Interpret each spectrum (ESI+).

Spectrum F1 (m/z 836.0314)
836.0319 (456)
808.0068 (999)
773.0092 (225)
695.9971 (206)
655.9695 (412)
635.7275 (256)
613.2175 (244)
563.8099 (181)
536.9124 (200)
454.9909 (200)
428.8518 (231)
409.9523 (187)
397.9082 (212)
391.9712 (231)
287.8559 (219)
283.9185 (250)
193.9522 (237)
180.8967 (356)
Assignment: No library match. No formula scored well. Neutral losses: C2H4 to 808.0068, C6H12O6 to 655.9695. Retention 2.2 min.

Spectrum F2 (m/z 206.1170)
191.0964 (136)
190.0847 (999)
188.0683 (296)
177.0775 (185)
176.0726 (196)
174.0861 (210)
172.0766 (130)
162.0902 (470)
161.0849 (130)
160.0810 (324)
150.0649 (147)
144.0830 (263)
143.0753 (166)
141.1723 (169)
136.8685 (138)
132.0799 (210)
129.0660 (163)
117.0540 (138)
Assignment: C12H16NO2+; most likely C12H15NO2 as [M+H]+. No structure assigned. Class: Dihydroisoquinolines. Estimated probability 0.79. Retention 2.9 min.
Candidates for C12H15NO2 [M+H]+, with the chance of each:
- Dehydrosalsolidine, COc1cc2c(cc1OC)C(C)=NCC2, p=0.43
- 6,7-dimethoxy-3-methyl-3,4-dihydroisoquinoline, COc1cc2c(cc1OC)CC(C)N=C2, p=0.04
- not listed, p=0.53
Peaks:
- 190.0847 C11H12NO2+ (loss of CH4)
- 176.0726 C10H10NO2+ (loss of C2H6)
- 172.0766 C11H10NO+ (loss of CH6O)
- 162.0902 C10H12NO+ (loss of C2H4O)
- 144.0830 C10H10N+ (loss of C2H6O2)
- 132.0799 C9H10N+ (loss of C3H6O2)

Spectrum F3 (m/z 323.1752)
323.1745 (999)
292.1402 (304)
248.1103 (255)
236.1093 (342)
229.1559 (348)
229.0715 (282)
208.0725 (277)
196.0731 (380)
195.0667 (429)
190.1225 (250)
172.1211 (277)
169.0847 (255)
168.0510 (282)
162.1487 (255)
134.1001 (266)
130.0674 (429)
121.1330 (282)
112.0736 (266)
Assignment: Ion formula probably C20H23N2O2+. A better scan would help confirm this. Some main peaks are unassigned, so the spectrum may be mixed. Retention 3.1 min.

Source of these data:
Acquired on: maXis
Study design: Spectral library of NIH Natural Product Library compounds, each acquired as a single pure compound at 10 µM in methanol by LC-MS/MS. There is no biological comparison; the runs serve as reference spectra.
This injection: run type: standard; material: natural product library compound MLS001162662; method: Bruker maXis qTOF, positive ESI, C18 reversed phase LC-MS/MS
Dataset: NIH Natural Products Library
Accession: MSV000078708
